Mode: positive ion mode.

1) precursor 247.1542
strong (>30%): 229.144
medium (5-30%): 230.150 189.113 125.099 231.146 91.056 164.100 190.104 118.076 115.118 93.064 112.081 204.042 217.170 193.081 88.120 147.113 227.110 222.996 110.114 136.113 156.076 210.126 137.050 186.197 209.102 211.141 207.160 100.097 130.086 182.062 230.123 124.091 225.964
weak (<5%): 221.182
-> Tentatively 9-(3-hydroxypropoxy)-9-oxononanoic acid, O=C(O)CCCCCCCC(=O)OCCCO (C12H22O5, [M+H]+). This scan alone may not settle the call. Confidence 0.58. tR 210 s.
Assigned peaks: 189.113 C9H17O4+ loss of C3H6O; 229.144 C12H21O4+ loss of H2O
Structure candidates for C12H22O5 [M+H]+, most likely first: 9-(3-hydroxypropoxy)-9-oxononanoic acid, O=C(O)CCCCCCCC(=O)OCCCO (0.58); 9-(2-hydroxypropoxy)-9-oxononanoic acid, CC(O)COC(=O)CCCCCCCC(=O)O (0.03); something else (0.39)

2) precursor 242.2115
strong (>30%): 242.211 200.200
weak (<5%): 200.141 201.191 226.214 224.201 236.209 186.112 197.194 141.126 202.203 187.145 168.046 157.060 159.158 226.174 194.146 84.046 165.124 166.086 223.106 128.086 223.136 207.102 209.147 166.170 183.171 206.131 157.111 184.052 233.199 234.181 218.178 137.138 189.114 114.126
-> Best ion formula, uncertain: C14H28NO2+. Confidence 0.74. tR 211 s.
Assigned peaks: 141.126 C9H17O+; 200.200 C12H26NO+ loss of C2H2O; 224.201 C14H26NO+ loss of H2O; 242.211 C14H28NO2+ (precursor)
Structure candidates for C14H27NO2 [M+H]+, most likely first: N-(11-oxododecyl)acetamide, CC(=O)CCCCCCCCCCNC(C)=O (0.18); N-(10-oxododecyl)acetamide, CCC(=O)CCCCCCCCCNC(C)=O (0.14); N-(8-oxododecyl)acetamide, CCCCC(=O)CCCCCCCNC(C)=O (0.05); something else (0.63)

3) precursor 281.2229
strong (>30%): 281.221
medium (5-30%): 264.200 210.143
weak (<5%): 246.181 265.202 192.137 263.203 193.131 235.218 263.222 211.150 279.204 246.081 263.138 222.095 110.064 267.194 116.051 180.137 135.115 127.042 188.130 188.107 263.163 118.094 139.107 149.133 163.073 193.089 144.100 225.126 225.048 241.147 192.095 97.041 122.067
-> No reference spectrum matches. Formula: undetermined. Losses from the precursor: CH2O2 to 235.218. Low-mass fragments fit 149.133 C11H17+, 97.041 C4H5N2O+. tR 212 s.

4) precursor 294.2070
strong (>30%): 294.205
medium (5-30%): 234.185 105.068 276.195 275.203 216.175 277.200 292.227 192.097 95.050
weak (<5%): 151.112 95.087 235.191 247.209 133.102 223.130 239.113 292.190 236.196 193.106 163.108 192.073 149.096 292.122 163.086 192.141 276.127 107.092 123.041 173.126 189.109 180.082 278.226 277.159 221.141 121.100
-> Best ion formula, uncertain: C17H28NO3+. Confidence 0.71. tR 213 s.
Assigned peaks: 95.050 C6H7O+; 105.068 C8H9+; 121.100 C9H13+; 133.102 C10H13+; 149.096 C10H13O+; 151.112 C10H15O+; 216.175 C15H22N+ loss of C2H6O3; 223.130 C13H19O3+ loss of C4H9N; 234.185 C15H24NO+ loss of C2H4O2; 276.195 C17H26NO2+ loss of H2O; 294.205 C17H28NO3+ (precursor)

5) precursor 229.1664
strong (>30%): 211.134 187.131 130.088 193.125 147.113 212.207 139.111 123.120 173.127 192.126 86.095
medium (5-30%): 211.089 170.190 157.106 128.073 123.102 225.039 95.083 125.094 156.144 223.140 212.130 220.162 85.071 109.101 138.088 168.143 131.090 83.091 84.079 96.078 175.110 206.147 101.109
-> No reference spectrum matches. Formula: undetermined. Low-mass fragments fit 130.088 C6H12NO2+, 101.109 C5H13N2+, 86.095 C5H12N+. Commonly read as 86.095 (leucine or isoleucine immonium), though other structures fit. tR 215 s.

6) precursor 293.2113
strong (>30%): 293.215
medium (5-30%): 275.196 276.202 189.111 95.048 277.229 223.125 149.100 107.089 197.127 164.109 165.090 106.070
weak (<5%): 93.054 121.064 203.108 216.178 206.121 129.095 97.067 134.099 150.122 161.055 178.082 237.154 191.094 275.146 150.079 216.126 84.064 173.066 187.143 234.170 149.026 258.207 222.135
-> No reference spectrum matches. Formula: undetermined. Low-mass fragments fit 93.054 C3H9O3+. tR 217 s.

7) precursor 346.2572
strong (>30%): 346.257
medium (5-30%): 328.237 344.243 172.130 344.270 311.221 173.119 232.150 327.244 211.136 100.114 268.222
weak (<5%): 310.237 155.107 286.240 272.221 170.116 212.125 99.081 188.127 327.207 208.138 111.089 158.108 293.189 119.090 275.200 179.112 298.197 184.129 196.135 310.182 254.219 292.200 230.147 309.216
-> Best ion formula, uncertain: C18H36NO5+. The call may need more than this one scan. tR 218 s.

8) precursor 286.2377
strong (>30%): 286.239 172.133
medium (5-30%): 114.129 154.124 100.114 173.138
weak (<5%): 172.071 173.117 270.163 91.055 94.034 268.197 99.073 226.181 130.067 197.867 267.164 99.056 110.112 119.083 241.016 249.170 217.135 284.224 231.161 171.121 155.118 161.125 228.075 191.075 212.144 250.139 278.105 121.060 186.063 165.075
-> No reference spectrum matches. Candidate ion formulas, none certain: C16H32NO3+ (score 0.76, explains 51%). The first would be C16H31NO3 as [M+H]+. Under C16H32NO3+: peaks explained: 173.117 C9H17O3+, 172.133 C9H18NO2+, 154.124 C9H16NO+, 114.129 C7H16N+. tR 222 s.

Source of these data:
Source given for the study: environmental samples
Mass spectrometer: maXis
Treatment: cadaver decomposition
Material: soil swab near human cadaver
Setting: semi-arid steppe facility
Method: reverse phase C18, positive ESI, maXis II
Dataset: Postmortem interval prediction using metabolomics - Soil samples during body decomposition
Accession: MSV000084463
